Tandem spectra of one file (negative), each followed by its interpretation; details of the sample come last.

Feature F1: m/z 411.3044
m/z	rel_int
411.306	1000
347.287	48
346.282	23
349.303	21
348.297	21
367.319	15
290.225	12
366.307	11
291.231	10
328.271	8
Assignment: Neutral losses: CH2O2 + H2O to 347.287. No confident formula. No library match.

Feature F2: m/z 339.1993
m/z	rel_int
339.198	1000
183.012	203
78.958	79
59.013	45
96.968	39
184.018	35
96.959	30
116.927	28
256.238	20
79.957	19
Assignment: [M-H]- of C19H32O3S; a weak lead is 4-tridecylbenzenesulfonic acid, CCCCCCCCCCCCCc1ccc(S(=O)(=O)O)cc1 or something close to it.
Structure candidates for C19H32O3S [M-H]-, most likely first: 4-tridecylbenzenesulfonic acid, CCCCCCCCCCCCCc1ccc(S(=O)(=O)O)cc1: 0.09; CCCCCCCCCCCC(C)c1cccc(S(=O)(=O)O)c1 (in silico): 0.03; not listed: 0.88
Assigned peaks: 339.198 C19H31O3S- precursor; 183.012 C8H7O3S- loss of C11H24; 59.013 C2H3O2-

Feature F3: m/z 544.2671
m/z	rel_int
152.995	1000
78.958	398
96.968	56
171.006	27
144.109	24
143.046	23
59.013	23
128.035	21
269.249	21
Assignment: A weak lead: LPS 18:1, C24H46NO9P, [M+Na-2H]-. Another ion of the same compound would help confirm this.
Assigned peaks: 96.968 H2O4P-; 78.958 O3P-

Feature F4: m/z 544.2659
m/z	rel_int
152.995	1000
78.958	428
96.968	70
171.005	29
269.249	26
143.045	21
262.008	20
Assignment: Likely the lipid LPS 18:1 (C24H46NO9P, [M+Na-2H]-). Another ion of the same compound would help confirm this.
Assigned peaks: 96.968 H2O4P-; 78.958 O3P-

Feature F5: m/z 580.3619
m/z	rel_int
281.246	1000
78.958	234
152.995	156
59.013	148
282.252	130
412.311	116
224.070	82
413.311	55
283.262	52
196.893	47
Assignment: A weak lead: LPC 18:1, C26H52NO7P, [M+CH3COO]-.
Assigned peaks: 283.262 C18H35O2-; 281.246 C18H33O2-; 224.070 C14H10NO2-; 152.995 C3H6O5P-; 78.958 O3P-; 59.013 C2H3O2-

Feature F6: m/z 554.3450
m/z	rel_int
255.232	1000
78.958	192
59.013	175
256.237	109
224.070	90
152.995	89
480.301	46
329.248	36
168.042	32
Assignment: A weak lead: LPC 16:0, C24H50NO7P, [M+CH3COO]-.
Assigned peaks: 255.232 C16H31O2-; 224.070 C14H10NO2-; 152.995 C3H6O5P-; 78.958 O3P-; 59.013 C2H3O2-

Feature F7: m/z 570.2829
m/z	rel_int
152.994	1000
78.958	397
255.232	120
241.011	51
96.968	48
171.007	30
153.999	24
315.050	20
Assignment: Likely the lipid LPS 22:5 (C28H46NO9P, [M-H]-).
Assigned peaks: 255.232 C16H31O2-; 152.994 C3H6O5P-; 96.968 H2O4P-; 78.958 O3P-

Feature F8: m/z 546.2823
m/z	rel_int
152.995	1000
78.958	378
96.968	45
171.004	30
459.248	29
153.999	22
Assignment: A weak lead: LPS 20:3, C26H46NO9P, [M-H]-.
Assigned peaks: 152.995 C3H6O5P-; 96.968 H2O4P-; 78.958 O3P-

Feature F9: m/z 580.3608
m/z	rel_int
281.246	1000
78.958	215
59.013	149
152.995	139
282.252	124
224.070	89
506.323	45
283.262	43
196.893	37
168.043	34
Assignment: A weak lead: LPC 18:1, C26H52NO7P, [M+CH3COO]-.
Assigned peaks: 506.323 C25H49NO7P- loss of C3H6O2; 283.262 C18H35O2-; 281.246 C18H33O2-; 224.070 C14H10NO2-; 152.995 C3H6O5P-; 78.958 O3P-; 59.013 C2H3O2-

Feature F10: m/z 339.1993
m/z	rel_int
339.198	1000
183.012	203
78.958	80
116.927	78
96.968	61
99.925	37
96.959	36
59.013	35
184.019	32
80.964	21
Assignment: Ion formula C19H31O3S-; adduct and structure open.

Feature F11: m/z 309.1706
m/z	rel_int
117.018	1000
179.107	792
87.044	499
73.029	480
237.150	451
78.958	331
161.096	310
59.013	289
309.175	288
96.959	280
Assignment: Tentative composition C17H25O5-.
Assigned peaks: 161.096 C11H13O- loss of C6H12O4; 117.018 C4H5O4- loss of C13H20O; 87.044 C4H7O2-; 73.029 C3H5O2-; 59.013 C2H3O2-

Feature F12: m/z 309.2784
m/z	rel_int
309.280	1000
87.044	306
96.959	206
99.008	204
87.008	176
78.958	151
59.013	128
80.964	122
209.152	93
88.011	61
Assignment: Low-mass fragments fit 99.008 C4H3O3-, 87.044 C4H7O2-, 87.008 C3H3O3-, 59.013 C2H3O2-. No confident formula. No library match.

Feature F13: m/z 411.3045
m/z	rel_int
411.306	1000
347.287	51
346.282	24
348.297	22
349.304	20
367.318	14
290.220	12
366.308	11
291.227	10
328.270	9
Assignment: Neutral losses: CH2O2 + H2O to 347.287. No confident formula. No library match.

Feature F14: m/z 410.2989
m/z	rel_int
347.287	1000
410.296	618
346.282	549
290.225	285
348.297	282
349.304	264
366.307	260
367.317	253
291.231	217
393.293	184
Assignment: Neutral losses: CO2 to 366.307, CH2O2 + H2O to 346.282. No confident formula. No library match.

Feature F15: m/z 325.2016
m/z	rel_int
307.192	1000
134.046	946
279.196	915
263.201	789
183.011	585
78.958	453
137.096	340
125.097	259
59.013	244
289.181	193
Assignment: Low-mass fragments fit 125.097 C8H13O-. No confident formula. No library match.

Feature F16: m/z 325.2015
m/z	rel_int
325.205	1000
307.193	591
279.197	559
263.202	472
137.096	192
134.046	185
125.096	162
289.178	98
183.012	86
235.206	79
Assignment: Neutral losses: 2 H2O to 289.178. Low-mass fragments fit 137.096 C9H13O-. No confident formula. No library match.

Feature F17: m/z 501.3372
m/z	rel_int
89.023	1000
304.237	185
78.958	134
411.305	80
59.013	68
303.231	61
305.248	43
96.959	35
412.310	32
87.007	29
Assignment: Low-mass fragments fit 89.023 C3H5O3-, 59.013 C2H3O2-. Often a marker: 89.023 (lactate); isomers are possible. No confident formula. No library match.

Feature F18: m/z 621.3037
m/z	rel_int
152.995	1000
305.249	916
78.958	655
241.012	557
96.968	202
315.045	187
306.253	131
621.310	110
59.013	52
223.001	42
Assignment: A weak lead: LPI 20:3, C29H51O12P, [M-H]-.
Assigned peaks: 315.045 C9H16O10P-; 152.995 C3H6O5P-; 96.968 H2O4P-; 78.958 O3P-; 59.013 C2H3O2-

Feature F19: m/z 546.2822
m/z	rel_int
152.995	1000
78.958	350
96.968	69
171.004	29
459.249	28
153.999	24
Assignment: A weak lead: LPS 20:3, C26H46NO9P, [M-H]-.
Assigned peaks: 152.995 C3H6O5P-; 96.968 H2O4P-; 78.958 O3P-

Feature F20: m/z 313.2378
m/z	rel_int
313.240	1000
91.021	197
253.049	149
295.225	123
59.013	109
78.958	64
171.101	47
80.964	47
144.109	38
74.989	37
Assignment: Neutral losses: H2O to 295.225. Low-mass fragments fit 59.013 C2H3O2-. No confident formula. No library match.

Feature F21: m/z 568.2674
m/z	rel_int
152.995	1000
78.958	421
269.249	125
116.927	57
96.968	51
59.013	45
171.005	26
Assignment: A weak lead: LPS 22:6, C28H44NO9P, [M-H]-.
Assigned peaks: 152.995 C3H6O5P-; 96.968 H2O4P-; 78.958 O3P-; 59.013 C2H3O2-

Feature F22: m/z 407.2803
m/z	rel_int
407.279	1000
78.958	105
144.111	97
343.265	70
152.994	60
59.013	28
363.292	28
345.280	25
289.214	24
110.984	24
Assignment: Ion formula C24H39O5-; adduct and structure open.

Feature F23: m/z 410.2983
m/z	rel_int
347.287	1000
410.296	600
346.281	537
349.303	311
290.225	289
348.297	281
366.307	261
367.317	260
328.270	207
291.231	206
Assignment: Neutral losses: CO2 to 366.307, CH2O2 + H2O to 346.281. No confident formula. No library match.

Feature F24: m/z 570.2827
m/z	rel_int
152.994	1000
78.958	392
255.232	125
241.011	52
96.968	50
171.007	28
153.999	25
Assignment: Likely the lipid LPS 22:5 (C28H46NO9P, [M-H]-).
Assigned peaks: 255.232 C16H31O2-; 152.994 C3H6O5P-; 96.968 H2O4P-; 78.958 O3P-

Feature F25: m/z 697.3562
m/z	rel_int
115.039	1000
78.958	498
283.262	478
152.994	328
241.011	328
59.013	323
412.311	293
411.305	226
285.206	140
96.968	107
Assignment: A weak lead: PI 23:1;O, C32H59O14P, [M-H]-. A better scan would help confirm this.
Assigned peaks: 285.206 C16H29O4-; 283.262 C18H35O2-; 152.994 C3H6O5P-; 115.039 C5H7O3-; 96.968 H2O4P-; 78.958 O3P-; 59.013 C2H3O2-

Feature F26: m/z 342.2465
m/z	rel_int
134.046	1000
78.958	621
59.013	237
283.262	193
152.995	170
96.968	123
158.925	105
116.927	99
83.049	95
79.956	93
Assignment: Low-mass fragments fit 83.049 C5H7O-, 59.013 C2H3O2-. No confident formula. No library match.

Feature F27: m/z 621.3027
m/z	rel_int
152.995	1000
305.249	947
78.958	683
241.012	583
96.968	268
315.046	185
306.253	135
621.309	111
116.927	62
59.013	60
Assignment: A weak lead: LPI 20:3, C29H51O12P, [M-H]-.
Assigned peaks: 315.046 C9H16O10P-; 152.995 C3H6O5P-; 96.968 H2O4P-; 78.958 O3P-; 59.013 C2H3O2-

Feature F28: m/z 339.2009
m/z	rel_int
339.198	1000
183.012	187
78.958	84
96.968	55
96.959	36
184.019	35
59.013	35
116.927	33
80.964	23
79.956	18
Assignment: Ion formula C19H31O3S-; adduct and structure open.

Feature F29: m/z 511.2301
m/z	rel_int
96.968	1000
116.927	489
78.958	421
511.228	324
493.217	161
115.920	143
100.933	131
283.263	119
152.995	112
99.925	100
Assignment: Tentative composition C22H40O11P-.
Assigned peaks: 511.228 C22H40O11P- precursor; 493.217 C22H38O10P- loss of H2O; 283.263 C18H35O2-; 152.995 C3H6O5P-; 96.968 H2O4P-; 78.958 O3P-

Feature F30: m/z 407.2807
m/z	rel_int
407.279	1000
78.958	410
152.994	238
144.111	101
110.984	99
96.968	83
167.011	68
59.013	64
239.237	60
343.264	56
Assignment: Ion formula C24H39O5-; adduct and structure open.

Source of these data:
Organism listed for the study: Rattus norvegicus
Instrument: Thermo Q Exactive HF-X Orbitrap
Sample: method: negative ion mode, reversed phase HSS T3; chromatography: Reversed phase; ACQUITY UPLC HSS T3 (100 x 2.1mm,1.8um); material: Rat H9C2 cell line
Study: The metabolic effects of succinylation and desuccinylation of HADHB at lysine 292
